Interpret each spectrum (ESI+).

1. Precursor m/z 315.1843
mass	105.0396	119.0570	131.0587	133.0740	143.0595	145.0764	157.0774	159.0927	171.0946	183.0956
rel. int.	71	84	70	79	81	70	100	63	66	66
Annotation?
By mass alone: 145.0764 C9H9N2+. tR 3.9 min.

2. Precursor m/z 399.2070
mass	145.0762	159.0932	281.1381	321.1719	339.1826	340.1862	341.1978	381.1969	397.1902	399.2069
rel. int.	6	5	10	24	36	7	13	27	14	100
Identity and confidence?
By mass alone: 145.0762 C9H9N2+. tR 3.9 min.

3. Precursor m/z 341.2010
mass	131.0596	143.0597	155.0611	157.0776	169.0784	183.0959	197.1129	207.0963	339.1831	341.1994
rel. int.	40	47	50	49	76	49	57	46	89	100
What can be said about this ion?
No annotation. tR 4.0 min.

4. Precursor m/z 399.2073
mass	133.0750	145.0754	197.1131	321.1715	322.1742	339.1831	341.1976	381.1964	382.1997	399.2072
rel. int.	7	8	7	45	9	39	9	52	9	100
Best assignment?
Losses from the precursor: H2O to 381.1964. tR 4.0 min.

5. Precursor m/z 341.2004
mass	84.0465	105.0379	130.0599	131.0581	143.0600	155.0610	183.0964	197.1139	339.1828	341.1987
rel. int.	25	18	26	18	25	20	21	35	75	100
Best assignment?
By mass alone: 155.0610 C10H7N2+, 143.0600 C9H7N2+. tR 4.0 min.

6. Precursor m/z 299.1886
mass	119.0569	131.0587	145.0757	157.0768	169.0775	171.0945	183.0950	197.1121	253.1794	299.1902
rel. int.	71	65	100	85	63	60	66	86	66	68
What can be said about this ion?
No confident match or formula. tR 4.0 min.

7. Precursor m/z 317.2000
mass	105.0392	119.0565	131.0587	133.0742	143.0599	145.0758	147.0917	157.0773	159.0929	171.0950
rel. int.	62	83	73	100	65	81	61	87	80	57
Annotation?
By mass alone: 145.0758 C9H9N2+, 143.0599 C9H7N2+. tR 4.0 min.

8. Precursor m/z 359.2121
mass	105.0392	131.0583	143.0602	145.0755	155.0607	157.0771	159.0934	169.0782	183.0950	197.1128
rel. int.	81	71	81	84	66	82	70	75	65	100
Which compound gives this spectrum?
By mass alone: 155.0607 C10H7N2+, 145.0755 C9H9N2+, 143.0602 C9H7N2+. tR 4.0 min.

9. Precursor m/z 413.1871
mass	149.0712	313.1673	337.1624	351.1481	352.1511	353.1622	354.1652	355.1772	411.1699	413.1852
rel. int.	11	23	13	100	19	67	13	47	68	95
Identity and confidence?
Unknown. tR 4.0 min.

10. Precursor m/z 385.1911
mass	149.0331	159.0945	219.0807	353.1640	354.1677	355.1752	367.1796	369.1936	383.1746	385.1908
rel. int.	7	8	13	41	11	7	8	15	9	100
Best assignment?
Losses from the precursor: H2O to 367.1796, CH4O to 353.1640. tR 4.0 min.

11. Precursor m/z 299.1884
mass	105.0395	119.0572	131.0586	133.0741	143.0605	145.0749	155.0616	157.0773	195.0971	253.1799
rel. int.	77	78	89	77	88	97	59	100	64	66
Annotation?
By mass alone: 143.0605 C9H7N2+. tR 4.0 min.

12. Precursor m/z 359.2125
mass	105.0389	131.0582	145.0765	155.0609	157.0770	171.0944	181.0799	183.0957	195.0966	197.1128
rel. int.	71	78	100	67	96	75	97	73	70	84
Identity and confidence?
By mass alone: 155.0609 C10H7N2+, 145.0765 C9H9N2+. tR 4.1 min.

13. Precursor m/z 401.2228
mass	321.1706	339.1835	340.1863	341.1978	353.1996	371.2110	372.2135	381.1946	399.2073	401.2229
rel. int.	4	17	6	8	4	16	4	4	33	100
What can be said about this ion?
Losses from the precursor: CH2O to 371.2110. Formula candidates: C17H39O6P2+, score 0.15; C22H35NaO3P+, score 0.11. tR 4.1 min.

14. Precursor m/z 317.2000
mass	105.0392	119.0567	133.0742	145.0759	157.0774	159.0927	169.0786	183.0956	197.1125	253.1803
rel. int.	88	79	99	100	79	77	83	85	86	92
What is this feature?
By mass alone: 145.0759 C9H9N2+. tR 4.2 min.

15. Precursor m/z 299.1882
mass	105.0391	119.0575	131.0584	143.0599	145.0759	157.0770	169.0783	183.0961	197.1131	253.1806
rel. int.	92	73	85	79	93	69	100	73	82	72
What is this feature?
By mass alone: 145.0759 C9H9N2+. tR 4.2 min.

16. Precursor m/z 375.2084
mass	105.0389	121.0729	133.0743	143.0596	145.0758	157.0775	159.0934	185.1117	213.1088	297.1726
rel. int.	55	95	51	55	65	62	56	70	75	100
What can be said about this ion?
By mass alone: 145.0758 C9H9N2+. tR 4.2 min.

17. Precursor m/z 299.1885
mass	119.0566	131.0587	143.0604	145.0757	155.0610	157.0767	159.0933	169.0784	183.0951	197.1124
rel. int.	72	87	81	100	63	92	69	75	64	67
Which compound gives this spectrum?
By mass alone: 155.0610 C10H7N2+, 143.0604 C9H7N2+. tR 4.2 min.

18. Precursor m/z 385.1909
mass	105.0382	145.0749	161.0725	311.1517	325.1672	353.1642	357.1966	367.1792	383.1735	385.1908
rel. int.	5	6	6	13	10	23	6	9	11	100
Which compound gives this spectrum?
Losses from the precursor: H2O to 367.1792, CH4O to 353.1642. tR 4.2 min.

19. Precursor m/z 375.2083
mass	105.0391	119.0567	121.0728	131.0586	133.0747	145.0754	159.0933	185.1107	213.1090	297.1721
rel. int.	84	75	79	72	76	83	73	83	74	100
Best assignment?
No annotation. tR 4.2 min.

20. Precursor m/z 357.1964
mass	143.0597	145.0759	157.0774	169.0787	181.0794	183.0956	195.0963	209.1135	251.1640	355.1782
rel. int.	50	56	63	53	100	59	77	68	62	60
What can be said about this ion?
By mass alone: 145.0759 C9H9N2+. tR 4.3 min.

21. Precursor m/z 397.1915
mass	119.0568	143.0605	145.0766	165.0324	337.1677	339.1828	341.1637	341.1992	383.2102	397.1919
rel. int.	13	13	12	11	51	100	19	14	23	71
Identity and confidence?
By mass alone: 145.0766 C9H9N2+, 143.0605 C9H7N2+. tR 4.3 min.

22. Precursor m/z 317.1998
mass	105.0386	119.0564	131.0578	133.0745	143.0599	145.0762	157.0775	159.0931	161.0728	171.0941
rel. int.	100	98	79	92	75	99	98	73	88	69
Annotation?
By mass alone: 145.0762 C9H9N2+, 143.0599 C9H7N2+. tR 4.3 min.

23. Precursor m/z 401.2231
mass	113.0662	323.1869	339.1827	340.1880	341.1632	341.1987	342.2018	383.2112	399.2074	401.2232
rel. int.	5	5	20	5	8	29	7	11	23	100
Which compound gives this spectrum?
Losses from the precursor: H2O to 383.2112. tR 4.3 min.

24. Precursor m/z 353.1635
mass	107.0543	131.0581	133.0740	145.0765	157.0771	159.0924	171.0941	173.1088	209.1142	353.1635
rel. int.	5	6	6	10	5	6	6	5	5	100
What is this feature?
By mass alone: 145.0765 C9H9N2+. tR 4.3 min.

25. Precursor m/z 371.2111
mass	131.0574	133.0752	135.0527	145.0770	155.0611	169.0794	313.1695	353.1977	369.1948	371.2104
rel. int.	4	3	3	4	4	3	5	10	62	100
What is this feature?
Formula candidates: C18H32N2O4P+, score 0.10. tR 4.3 min.

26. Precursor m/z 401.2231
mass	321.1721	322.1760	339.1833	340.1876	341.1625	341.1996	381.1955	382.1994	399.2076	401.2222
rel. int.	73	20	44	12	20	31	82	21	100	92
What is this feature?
No annotation. tR 4.3 min.

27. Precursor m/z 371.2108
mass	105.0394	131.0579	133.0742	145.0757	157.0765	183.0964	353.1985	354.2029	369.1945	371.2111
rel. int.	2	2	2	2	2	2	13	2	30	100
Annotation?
Losses from the precursor: H2O to 353.1985. By mass alone: 157.0765 C10H9N2+, 145.0757 C9H9N2+. Formula candidates: C18H32N2O4P+, score 0.26. tR 4.4 min.

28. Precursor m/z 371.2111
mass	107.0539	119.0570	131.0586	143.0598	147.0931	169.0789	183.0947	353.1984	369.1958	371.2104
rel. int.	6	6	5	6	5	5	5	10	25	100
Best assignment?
By mass alone: 143.0598 C9H7N2+. tR 4.4 min.

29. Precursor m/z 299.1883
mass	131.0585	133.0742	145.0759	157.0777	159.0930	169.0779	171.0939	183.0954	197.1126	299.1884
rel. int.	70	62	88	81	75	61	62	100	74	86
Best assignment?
By mass alone: 145.0759 C9H9N2+. tR 4.5 min.

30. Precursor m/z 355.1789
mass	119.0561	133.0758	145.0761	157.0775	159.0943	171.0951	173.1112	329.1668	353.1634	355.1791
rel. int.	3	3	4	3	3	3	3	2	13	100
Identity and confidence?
By mass alone: 145.0761 C9H9N2+, 133.0758 C8H9N2+. tR 4.5 min.

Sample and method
Source: Sarcophyton glaucum
MS platform: maXis
Sample: material: soft coral tissue, dried; method: C18 reverse phase, ESI positive, maXis; latitude and longitude as deposited: 7.27 N, 134.53 E; extract: dichloromethane-methanol (1:1); genotype: clade F
Dataset: Sarcophyton coral samples from Palau
Tags: coral
